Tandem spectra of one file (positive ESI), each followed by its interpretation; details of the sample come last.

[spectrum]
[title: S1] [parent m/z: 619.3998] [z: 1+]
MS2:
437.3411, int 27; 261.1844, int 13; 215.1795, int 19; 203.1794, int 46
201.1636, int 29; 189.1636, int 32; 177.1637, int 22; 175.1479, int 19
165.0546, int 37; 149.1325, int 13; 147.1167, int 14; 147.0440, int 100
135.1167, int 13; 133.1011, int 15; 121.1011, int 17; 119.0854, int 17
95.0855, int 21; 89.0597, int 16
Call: Tentatively 3-O-cis-Coumaroylmaslinic acid, CC1(C)CCC2(C(=O)O)CCC3(C)C(=CCC4C5(C)CC(O)C(OC(=O)C=Cc6ccc(O)cc6)C(C)(C)C5CCC43C)C2C1 or a related isomer (C39H54O6, [M+H]+). Estimated probability 0.52. RT 5.5 min.
Possible structures for C39H54O6 [M+H]+ (probability): 3-O-cis-Coumaroylmaslinic acid, CC1(C)CCC2(C(=O)O)CCC3(C)C(=CCC4C5(C)CC(O)C(OC(=O)C=Cc6ccc(O)cc6)C(C)(C)C5CCC43C)C2C1, p=0.17; CC1CCC2(C(=O)O)CCC3(C)C(=CCC4C5(C)CC(O)C(OC(=O)C=Cc6ccc(O)cc6)C(C)(C)C5CCC43C)C2C1C, p=0.09; other, p=0.74
Annotated peaks: m/z 437.3411 C30H45O2+; m/z 261.1844 C17H25O2+; m/z 215.1795 C16H23+; m/z 203.1794 C15H23+; m/z 201.1636 C15H21+; m/z 189.1636 C14H21+; m/z 177.1637 C13H21+; m/z 175.1479 C13H19+; m/z 165.0546 C9H9O3+; m/z 149.1325 C11H17+; m/z 147.1167 C11H15+; m/z 147.0440 C9H7O2+; m/z 135.1167 C10H15+; m/z 133.1011 C10H13+; m/z 121.1011 C9H13+; m/z 119.0854 C9H11+; m/z 95.0855 C7H11+

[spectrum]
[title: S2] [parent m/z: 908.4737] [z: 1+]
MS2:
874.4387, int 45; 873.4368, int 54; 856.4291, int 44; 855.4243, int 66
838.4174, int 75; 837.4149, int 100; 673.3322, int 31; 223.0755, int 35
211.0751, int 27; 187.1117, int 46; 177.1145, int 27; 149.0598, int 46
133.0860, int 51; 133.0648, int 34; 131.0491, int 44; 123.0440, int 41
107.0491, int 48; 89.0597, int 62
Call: Mass differences fit H2O + NH3 to 873.4368. Fragments with one fitting formula: 133.0860 C6H13O3+, 123.0440 C7H7O2+, 107.0491 C7H7O+, 89.0597 C4H9O2+. RT 5.4 min.

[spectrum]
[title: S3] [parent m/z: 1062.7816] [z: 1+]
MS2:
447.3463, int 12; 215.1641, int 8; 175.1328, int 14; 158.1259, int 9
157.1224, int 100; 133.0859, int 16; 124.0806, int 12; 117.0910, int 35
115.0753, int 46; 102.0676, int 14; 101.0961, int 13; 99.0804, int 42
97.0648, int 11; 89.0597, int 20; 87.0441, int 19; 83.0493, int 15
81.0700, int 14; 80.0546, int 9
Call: Fragments with one fitting formula: 157.1224 C9H17O2+, 133.0859 C6H13O3+, 117.0910 C6H13O2+, 115.0753 C6H11O2+, 101.0961 C6H13O+, 99.0804 C6H11O+, 97.0648 C6H9O+, 89.0597 C4H9O2+, 87.0441 C4H7O2+, 83.0493 C5H7O+, 81.0700 C6H9+. RT 5.9 min.

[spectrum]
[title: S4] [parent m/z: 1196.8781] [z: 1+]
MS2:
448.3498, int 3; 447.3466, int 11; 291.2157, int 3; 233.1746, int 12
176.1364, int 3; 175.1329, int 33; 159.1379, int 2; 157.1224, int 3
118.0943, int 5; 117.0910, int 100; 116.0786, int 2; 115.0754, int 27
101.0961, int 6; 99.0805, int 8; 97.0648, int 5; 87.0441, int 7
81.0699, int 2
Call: Tentatively CC(O)COC(C)COC(C)COC(C)COC(C)COC(C)COC(C)COC(C)COC(C)COC(C)COC(C)COC(C)COC(C)COC(C)COC(C)COC(C)COC(C)COC(C)COC(C)COC(C)CO (C60H122O21, [M+NH4]+). Estimated probability 0.66. RT 5.7 min.
Possible structures for C60H122O21 [M+NH4]+ (probability): CC(O)COC(C)COC(C)COC(C)COC(C)COC(C)COC(C)COC(C)COC(C)COC(C)COC(C)COC(C)COC(C)COC(C)COC(C)COC(C)COC(C)COC(C)COC(C)COC(C)CO, p=0.66; other, p=0.34
Annotated peaks: m/z 447.3466 C28H47O4+; m/z 233.1746 C12H25O4+; m/z 175.1329 C9H19O3+; m/z 117.0910 C6H13O2+; m/z 115.0754 C6H11O2+; m/z 101.0961 C6H13O+; m/z 99.0805 C6H11O+; m/z 97.0648 C6H9O+; m/z 87.0441 C4H7O2+

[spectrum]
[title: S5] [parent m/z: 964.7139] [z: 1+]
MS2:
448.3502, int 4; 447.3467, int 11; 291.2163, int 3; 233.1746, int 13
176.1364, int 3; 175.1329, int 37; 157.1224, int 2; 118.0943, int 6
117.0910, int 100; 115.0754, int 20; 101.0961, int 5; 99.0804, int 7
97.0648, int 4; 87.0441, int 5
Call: [M+NH4]+ of C48H98O17, probably CC(O)COC(C)COC(C)COC(C)COC(C)COC(C)COC(C)COC(C)COC(C)COC(C)COC(C)COC(C)COC(C)COC(C)COC(C)COC(C)CO. Class: Organooxygen compounds. Estimated probability 0.75. RT 5.4 min.
Possible structures for C48H98O17 [M+NH4]+ (probability): CC(O)COC(C)COC(C)COC(C)COC(C)COC(C)COC(C)COC(C)COC(C)COC(C)COC(C)COC(C)COC(C)COC(C)COC(C)COC(C)CO, p=0.75; other, p=0.25
Annotated peaks: m/z 447.3467 C28H47O4+; m/z 233.1746 C12H25O4+; m/z 175.1329 C9H19O3+; m/z 117.0910 C6H13O2+; m/z 115.0754 C6H11O2+; m/z 101.0961 C6H13O+; m/z 99.0804 C6H11O+; m/z 87.0441 C4H7O2+

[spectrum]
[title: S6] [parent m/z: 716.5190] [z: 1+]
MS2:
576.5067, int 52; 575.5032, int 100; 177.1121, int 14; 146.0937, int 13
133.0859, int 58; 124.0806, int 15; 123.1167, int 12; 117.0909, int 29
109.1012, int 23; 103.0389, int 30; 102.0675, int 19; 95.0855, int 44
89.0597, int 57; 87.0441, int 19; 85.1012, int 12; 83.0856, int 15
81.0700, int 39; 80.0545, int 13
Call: Fragments with one fitting formula: 133.0859 C6H13O3+, 123.1167 C9H15+, 117.0909 C6H13O2+, 109.1012 C8H13+, 103.0389 C4H7O3+, 95.0855 C7H11+, 89.0597 C4H9O2+, 87.0441 C4H7O2+, 85.1012 C6H13+, 83.0856 C6H11+, 81.0700 C6H9+. RT 5.6 min.

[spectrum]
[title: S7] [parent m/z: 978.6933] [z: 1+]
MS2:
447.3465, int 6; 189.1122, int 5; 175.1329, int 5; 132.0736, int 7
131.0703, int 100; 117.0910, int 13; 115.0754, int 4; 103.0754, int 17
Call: Fragments with one fitting formula: 131.0703 C6H11O3+, 117.0910 C6H13O2+, 103.0754 C5H11O2+. RT 5.4 min.

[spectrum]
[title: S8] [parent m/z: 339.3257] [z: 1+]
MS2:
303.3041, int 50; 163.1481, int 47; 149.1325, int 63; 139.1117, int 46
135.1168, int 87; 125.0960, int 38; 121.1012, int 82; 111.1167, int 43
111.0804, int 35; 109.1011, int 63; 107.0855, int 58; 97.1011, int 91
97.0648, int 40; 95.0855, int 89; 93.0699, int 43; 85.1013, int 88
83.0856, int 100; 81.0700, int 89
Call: A weak lead: FA 18:1 ester of butanol, C22H42O2, [M+H]+. Estimated probability 0.64. RT 5.8 min.
Annotated peaks: m/z 303.3041 C22H39+ (2 H2O lost); m/z 163.1481 C12H19+; m/z 149.1325 C11H17+; m/z 139.1117 C9H15O+; m/z 135.1168 C10H15+; m/z 125.0960 C8H13O+; m/z 121.1012 C9H13+; m/z 111.1167 C8H15+; m/z 111.0804 C7H11O+; m/z 109.1011 C8H13+; m/z 107.0855 C8H11+; m/z 97.1011 C7H13+; m/z 97.0648 C6H9O+; m/z 95.0855 C7H11+; m/z 93.0699 C7H9+; m/z 85.1013 C6H13+; m/z 83.0856 C6H11+; m/z 81.0700 C6H9+

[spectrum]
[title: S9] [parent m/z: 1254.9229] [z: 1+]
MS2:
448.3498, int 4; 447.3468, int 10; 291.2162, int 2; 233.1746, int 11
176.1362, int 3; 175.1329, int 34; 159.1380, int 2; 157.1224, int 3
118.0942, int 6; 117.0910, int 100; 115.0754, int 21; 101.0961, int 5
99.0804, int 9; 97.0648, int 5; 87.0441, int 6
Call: [M+NH4]+ of C63H128O22, probably CC(O)COC(C)COC(C)COC(C)COC(C)COC(C)COC(C)COC(C)COC(C)COC(C)COC(C)COC(C)COC(C)COC(C)COC(C)COC(C)COC(C)COC(C)COC(C)COC(C)COC(C)CO. Estimated probability 0.76. RT 5.8 min.
Possible structures for C63H128O22 [M+NH4]+ (probability): CC(O)COC(C)COC(C)COC(C)COC(C)COC(C)COC(C)COC(C)COC(C)COC(C)COC(C)COC(C)COC(C)COC(C)COC(C)COC(C)COC(C)COC(C)COC(C)COC(C)COC(C)CO, p=0.76; other, p=0.24
Annotated peaks: m/z 447.3468 C28H47O4+; m/z 233.1746 C12H25O4+; m/z 175.1329 C9H19O3+; m/z 117.0910 C6H13O2+; m/z 115.0754 C6H11O2+; m/z 101.0961 C6H13O+; m/z 99.0804 C6H11O+; m/z 97.0648 C6H9O+; m/z 87.0441 C4H7O2+

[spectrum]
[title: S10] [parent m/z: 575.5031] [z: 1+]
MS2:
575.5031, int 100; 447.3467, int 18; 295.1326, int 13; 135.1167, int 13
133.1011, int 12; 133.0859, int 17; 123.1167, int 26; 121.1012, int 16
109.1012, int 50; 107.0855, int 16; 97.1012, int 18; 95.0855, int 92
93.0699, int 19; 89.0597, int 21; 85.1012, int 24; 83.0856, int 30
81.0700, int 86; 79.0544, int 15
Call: Likely formula C37H68O5 ([M+H-H2O]+, ion C37H67O4+). Estimated probability 0.90. RT 5.3 min.
Annotated peaks: m/z 575.5031 precursor; m/z 447.3467 C28H47O4+; m/z 135.1167 C10H15+; m/z 133.1011 C10H13+; m/z 123.1167 C9H15+; m/z 121.1012 C9H13+; m/z 109.1012 C8H13+; m/z 107.0855 C8H11+; m/z 97.1012 C7H13+; m/z 95.0855 C7H11+; m/z 93.0699 C7H9+; m/z 85.1012 C6H13+; m/z 83.0856 C6H11+; m/z 81.0700 C6H9+; m/z 79.0544 C6H7+

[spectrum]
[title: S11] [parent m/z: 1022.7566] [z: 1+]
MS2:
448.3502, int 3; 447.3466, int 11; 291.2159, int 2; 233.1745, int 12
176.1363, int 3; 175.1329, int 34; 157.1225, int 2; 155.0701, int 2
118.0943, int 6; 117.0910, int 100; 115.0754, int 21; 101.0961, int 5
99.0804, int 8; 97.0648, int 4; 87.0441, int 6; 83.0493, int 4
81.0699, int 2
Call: Tentatively CC(O)COC(C)COC(C)COC(C)COC(C)COC(C)COC(C)COC(C)COC(C)COC(C)COC(C)COC(C)COC(C)COC(C)COC(C)COC(C)COC(C)CO (C51H104O18, [M+NH4]+). Estimated probability 0.60. RT 5.5 min.
Possible structures for C51H104O18 [M+NH4]+ (probability): CC(O)COC(C)COC(C)COC(C)COC(C)COC(C)COC(C)COC(C)COC(C)COC(C)COC(C)COC(C)COC(C)COC(C)COC(C)COC(C)COC(C)CO, p=0.60; other, p=0.40
Annotated peaks: m/z 447.3466 C28H47O4+; m/z 233.1745 C12H25O4+; m/z 175.1329 C9H19O3+; m/z 117.0910 C6H13O2+; m/z 115.0754 C6H11O2+; m/z 101.0961 C6H13O+; m/z 99.0804 C6H11O+; m/z 87.0441 C4H7O2+

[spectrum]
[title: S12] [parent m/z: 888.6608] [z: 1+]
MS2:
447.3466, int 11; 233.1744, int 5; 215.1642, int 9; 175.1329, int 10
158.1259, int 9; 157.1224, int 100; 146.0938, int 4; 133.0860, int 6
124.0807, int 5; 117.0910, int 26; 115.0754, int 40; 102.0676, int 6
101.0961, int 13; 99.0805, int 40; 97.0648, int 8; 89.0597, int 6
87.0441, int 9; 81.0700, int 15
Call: Fragments with one fitting formula: 157.1224 C9H17O2+, 133.0860 C6H13O3+, 117.0910 C6H13O2+, 115.0754 C6H11O2+, 101.0961 C6H13O+, 99.0805 C6H11O+, 97.0648 C6H9O+, 89.0597 C4H9O2+, 87.0441 C4H7O2+, 81.0700 C6H9+. RT 5.6 min.

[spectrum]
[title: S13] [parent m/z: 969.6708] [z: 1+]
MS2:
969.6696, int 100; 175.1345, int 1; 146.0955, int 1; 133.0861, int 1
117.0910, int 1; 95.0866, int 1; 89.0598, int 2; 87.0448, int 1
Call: Likely formula C48H98O17 ([M+Na]+, ion C48H98NaO17+). Estimated probability 0.77. RT 5.4 min.
Possible structures for C48H98O17 [M+Na]+ (probability): CCCCCCCCCCCCCCCCOCCOCCOCCOCCOCCOCCOCCOCCOCCOCCOCCOCCOCCOCCOCCOCCO, p=0.47; other, p=0.53
Annotated peaks: m/z 969.6696 precursor; m/z 133.0861 C6H13O3+; m/z 117.0910 C6H13O2+; m/z 89.0598 C4H9O2+; m/z 87.0448 C4H7O2+

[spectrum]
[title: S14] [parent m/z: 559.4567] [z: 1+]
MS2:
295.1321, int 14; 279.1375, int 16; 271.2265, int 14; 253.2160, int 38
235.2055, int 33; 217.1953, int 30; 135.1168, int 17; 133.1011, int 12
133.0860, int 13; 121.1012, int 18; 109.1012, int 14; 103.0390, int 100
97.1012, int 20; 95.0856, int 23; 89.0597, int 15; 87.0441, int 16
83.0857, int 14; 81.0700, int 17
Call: Ranked ion formulas (unconfirmed): C32H63O7+ 0.82. Top candidate: [M+H]+ of C32H62O7. Assuming C32H63O7+: peaks explained: 271.2265 C16H31O3+, 253.2160 C16H29O2+, 235.2055 C16H27O+, 217.1953 C16H25+, 135.1168 C10H15+, 133.1011 C10H13+, 121.1012 C9H13+, 109.1012 C8H13+, 103.0390 C4H7O3+, 97.1012 C7H13+, 95.0856 C7H11+, 87.0441 C4H7O2+, 83.0857 C6H11+, 81.0700 C6H9+. RT 5.2 min.

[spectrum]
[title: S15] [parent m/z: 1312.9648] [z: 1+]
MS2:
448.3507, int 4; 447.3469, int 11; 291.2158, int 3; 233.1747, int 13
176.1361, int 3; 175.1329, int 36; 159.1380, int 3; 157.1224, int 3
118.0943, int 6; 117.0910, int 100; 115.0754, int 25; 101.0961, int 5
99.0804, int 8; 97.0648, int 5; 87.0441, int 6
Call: Tentatively CC(O)COC(C)COC(C)COC(C)COC(C)COC(C)COC(C)COC(C)COC(C)COC(C)COC(C)COC(C)COC(C)COC(C)COC(C)COC(C)COC(C)COC(C)COC(C)COC(C)COC(C)COC(C)CO (C66H134O23, [M+NH4]+). Estimated probability 0.64. RT 5.9 min.
Possible structures for C66H134O23 [M+NH4]+ (probability): CC(O)COC(C)COC(C)COC(C)COC(C)COC(C)COC(C)COC(C)COC(C)COC(C)COC(C)COC(C)COC(C)COC(C)COC(C)COC(C)COC(C)COC(C)COC(C)COC(C)COC(C)COC(C)CO, p=0.64; other, p=0.36
Annotated peaks: m/z 447.3469 C28H47O4+; m/z 233.1747 C12H25O4+; m/z 175.1329 C9H19O3+; m/z 117.0910 C6H13O2+; m/z 115.0754 C6H11O2+; m/z 101.0961 C6H13O+; m/z 99.0804 C6H11O+; m/z 97.0648 C6H9O+; m/z 87.0441 C4H7O2+

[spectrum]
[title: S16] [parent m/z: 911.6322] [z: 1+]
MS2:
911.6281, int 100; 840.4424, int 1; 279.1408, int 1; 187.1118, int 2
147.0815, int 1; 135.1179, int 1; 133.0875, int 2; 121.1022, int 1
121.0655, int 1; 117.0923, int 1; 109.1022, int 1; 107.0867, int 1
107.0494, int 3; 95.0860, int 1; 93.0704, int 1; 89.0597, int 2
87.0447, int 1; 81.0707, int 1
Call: Tentatively CC(O)COC(C)COC(C)COC(C)COC(C)COC(C)COC(C)COC(C)COC(C)COC(C)COC(C)COC(C)COC(C)COC(C)COC(C)CO (C45H92O16, [M+Na]+). Another ion of the same compound would help confirm this. Estimated probability 0.68. RT 5.3 min.
Annotated peaks: m/z 911.6281 precursor; m/z 187.1118 C13H15O+; m/z 121.1022 C9H13+; m/z 121.0655 C8H9O+; m/z 109.1022 C8H13+; m/z 107.0494 C7H7O+; m/z 95.0860 C7H11+; m/z 93.0704 C7H9+; m/z 89.0597 C4H9O2+; m/z 87.0447 C4H7O2+; m/z 81.0707 C6H9+

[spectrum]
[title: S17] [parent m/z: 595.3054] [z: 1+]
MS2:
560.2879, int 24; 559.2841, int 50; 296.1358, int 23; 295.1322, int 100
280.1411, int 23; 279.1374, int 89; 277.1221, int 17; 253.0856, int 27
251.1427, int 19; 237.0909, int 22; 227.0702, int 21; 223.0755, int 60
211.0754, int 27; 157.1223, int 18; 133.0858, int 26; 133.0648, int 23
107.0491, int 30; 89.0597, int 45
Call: Mass differences fit 2 H2O to 559.2841. Ranked ion formulas (unconfirmed): C30H47N2O8S+ 0.66. Assuming C30H47N2O8S+: main product ions: 559.2841 C30H43N2O6S+, 157.1223 C9H17O2+, 133.0648 C9H9O+, 107.0491 C7H7O+. RT 5.2 min.

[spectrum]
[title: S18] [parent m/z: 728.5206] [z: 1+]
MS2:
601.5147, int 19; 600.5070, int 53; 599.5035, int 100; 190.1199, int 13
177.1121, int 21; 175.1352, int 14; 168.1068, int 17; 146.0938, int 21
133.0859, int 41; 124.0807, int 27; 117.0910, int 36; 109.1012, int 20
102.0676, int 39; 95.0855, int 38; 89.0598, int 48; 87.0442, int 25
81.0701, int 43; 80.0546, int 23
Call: Best ion formula, uncertain: C40H75NO8P+. Estimated probability 0.79. RT 5.7 min.
Possible structures for C40H71O8P [M+NH4]+ (probability): CCCCCC=CCC=CCCCCCCCC(=O)OCC(COP(=O)(O)OC)OC(=O)CCCCCCCC=CCC=CCCCCC, p=0.13; other, p=0.87
Annotated peaks: m/z 599.5035 C39H67O4+; m/z 175.1352 C12H17N+•; m/z 117.0910 C6H13O2+; m/z 109.1012 C8H13+; m/z 95.0855 C7H11+; m/z 87.0442 C4H7O2+; m/z 81.0701 C6H9+

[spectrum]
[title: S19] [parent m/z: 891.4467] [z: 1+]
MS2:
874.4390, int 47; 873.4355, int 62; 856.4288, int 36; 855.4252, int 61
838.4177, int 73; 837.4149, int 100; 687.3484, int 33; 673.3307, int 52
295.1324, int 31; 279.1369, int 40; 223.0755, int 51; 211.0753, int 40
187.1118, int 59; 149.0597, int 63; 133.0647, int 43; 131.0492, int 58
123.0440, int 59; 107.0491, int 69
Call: Mass differences fit H2O to 873.4355, 2 H2O to 855.4252, 3 H2O to 837.4149. Fragments with one fitting formula: 123.0440 C7H7O2+, 107.0491 C7H7O+. RT 5.4 min.

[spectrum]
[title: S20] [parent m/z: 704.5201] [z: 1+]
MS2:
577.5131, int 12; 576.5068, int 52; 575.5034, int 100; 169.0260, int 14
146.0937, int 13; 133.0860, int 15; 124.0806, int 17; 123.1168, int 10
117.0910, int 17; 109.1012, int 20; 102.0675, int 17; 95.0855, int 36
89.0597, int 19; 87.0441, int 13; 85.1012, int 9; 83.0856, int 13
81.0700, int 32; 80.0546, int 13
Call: Fragments with one fitting formula: 133.0860 C6H13O3+, 123.1168 C9H15+, 117.0910 C6H13O2+, 109.1012 C8H13+, 95.0855 C7H11+, 89.0597 C4H9O2+, 87.0441 C4H7O2+, 85.1012 C6H13+, 83.0856 C6H11+, 81.0700 C6H9+. RT 5.7 min.

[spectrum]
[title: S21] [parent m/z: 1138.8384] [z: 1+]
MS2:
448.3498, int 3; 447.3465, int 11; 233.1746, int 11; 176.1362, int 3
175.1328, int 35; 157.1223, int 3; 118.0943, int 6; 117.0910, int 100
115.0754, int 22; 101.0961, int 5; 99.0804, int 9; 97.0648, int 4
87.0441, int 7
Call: Tentatively CC(O)COC(C)COC(C)COC(C)COC(C)COC(C)COC(C)COC(C)COC(C)COC(C)COC(C)COC(C)COC(C)COC(C)COC(C)COC(C)COC(C)COC(C)COC(C)CO (C57H116O20, [M+NH4]+). Estimated probability 0.62. RT 5.6 min.
Possible structures for C57H116O20 [M+NH4]+ (probability): CC(O)COC(C)COC(C)COC(C)COC(C)COC(C)COC(C)COC(C)COC(C)COC(C)COC(C)COC(C)COC(C)COC(C)COC(C)COC(C)COC(C)COC(C)COC(C)CO, p=0.62; other, p=0.38
Annotated peaks: m/z 447.3465 C28H47O4+; m/z 233.1746 C12H25O4+; m/z 175.1328 C9H19O3+; m/z 117.0910 C6H13O2+; m/z 115.0754 C6H11O2+; m/z 101.0961 C6H13O+; m/z 99.0804 C6H11O+; m/z 87.0441 C4H7O2+

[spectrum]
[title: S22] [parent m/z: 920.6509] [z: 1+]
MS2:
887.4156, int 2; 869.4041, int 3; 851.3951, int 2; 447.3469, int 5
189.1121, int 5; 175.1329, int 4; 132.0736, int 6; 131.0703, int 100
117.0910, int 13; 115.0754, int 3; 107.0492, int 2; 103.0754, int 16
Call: Best ion formula, uncertain: C45H94NO17+. Estimated probability 0.66. RT 5.3 min.
Possible structures for C45H90O17 [M+NH4]+ (probability): CC(O)COC(C)COC(C)COC(C)COC(C)COC(C)COC(C)COC(C)COC(C)COC(C)COC(C)COC(C)COC(C)COC(C)COC(C)C(=O)O (in silico), p=0.12; CC(O)COC(C)COC(C)COC(C)COC(C)COC(C)COC(C)COC(C)COC(C)COC(C)COC(C)COC(C)COC(C)COC(C)COCCC(=O)O, p=0.05; other, p=0.83
Annotated peaks: m/z 447.3469 C28H47O4+; m/z 189.1121 C9H17O4+; m/z 175.1329 C9H19O3+; m/z 131.0703 C6H11O3+; m/z 117.0910 C6H13O2+; m/z 103.0754 C5H11O2+

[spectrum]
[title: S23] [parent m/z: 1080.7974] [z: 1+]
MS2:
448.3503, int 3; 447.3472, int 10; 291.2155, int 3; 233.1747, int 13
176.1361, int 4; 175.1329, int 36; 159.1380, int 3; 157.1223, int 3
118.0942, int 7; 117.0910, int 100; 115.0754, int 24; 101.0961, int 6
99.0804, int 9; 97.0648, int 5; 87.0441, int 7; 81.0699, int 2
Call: Tentatively CC(O)COC(C)COC(C)COC(C)COC(C)COC(C)COC(C)COC(C)COC(C)COC(C)COC(C)COC(C)COC(C)COC(C)COC(C)COC(C)COC(C)COC(C)CO (C54H110O19, [M+NH4]+). Class: Organooxygen compounds. Estimated probability 0.64. RT 5.6 min.
Possible structures for C54H110O19 [M+NH4]+ (probability): CC(O)COC(C)COC(C)COC(C)COC(C)COC(C)COC(C)COC(C)COC(C)COC(C)COC(C)COC(C)COC(C)COC(C)COC(C)COC(C)COC(C)COC(C)CO, p=0.64; other, p=0.36
Annotated peaks: m/z 447.3472 C28H47O4+; m/z 233.1747 C12H25O4+; m/z 175.1329 C9H19O3+; m/z 117.0910 C6H13O2+; m/z 115.0754 C6H11O2+; m/z 101.0961 C6H13O+; m/z 99.0804 C6H11O+; m/z 97.0648 C6H9O+; m/z 87.0441 C4H7O2+

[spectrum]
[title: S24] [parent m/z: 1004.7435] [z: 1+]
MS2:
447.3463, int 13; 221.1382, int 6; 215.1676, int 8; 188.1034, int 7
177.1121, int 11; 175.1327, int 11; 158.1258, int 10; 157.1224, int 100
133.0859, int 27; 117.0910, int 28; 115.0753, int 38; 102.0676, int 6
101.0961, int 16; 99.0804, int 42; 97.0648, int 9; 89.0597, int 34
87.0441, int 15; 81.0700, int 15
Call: Fragments with one fitting formula: 157.1224 C9H17O2+, 133.0859 C6H13O3+, 117.0910 C6H13O2+, 115.0753 C6H11O2+, 101.0961 C6H13O+, 99.0804 C6H11O+, 97.0648 C6H9O+, 89.0597 C4H9O2+, 87.0441 C4H7O2+, 81.0700 C6H9+. RT 5.8 min.

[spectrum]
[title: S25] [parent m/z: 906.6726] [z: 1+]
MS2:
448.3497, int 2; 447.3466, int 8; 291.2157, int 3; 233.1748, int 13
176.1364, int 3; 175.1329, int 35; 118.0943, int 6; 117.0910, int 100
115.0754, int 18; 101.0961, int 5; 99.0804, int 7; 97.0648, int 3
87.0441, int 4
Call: [M+NH4]+ of C45H92O16, probably CC(O)COC(C)COC(C)COC(C)COC(C)COC(C)COC(C)COC(C)COC(C)COC(C)COC(C)COC(C)COC(C)COC(C)COC(C)CO. Estimated probability 0.77. RT 5.3 min.
Possible structures for C45H92O16 [M+NH4]+ (probability): CC(O)COC(C)COC(C)COC(C)COC(C)COC(C)COC(C)COC(C)COC(C)COC(C)COC(C)COC(C)COC(C)COC(C)COC(C)CO, p=0.77; other, p=0.23
Annotated peaks: m/z 447.3466 C28H47O4+; m/z 233.1748 C12H25O4+; m/z 175.1329 C9H19O3+; m/z 117.0910 C6H13O2+; m/z 115.0754 C6H11O2+; m/z 101.0961 C6H13O+; m/z 99.0804 C6H11O+

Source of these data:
Organism or sample type: Zea mays with Bacillus subtilis
Mass spectrometer: Q-Exactive
Preparation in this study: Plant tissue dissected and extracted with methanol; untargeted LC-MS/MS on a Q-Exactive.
Extract: methanol
Material: corn plant tissue
Treatment: Bacillus subtilis inoculation
Title: Corn-Bacillus Interaction V
Repository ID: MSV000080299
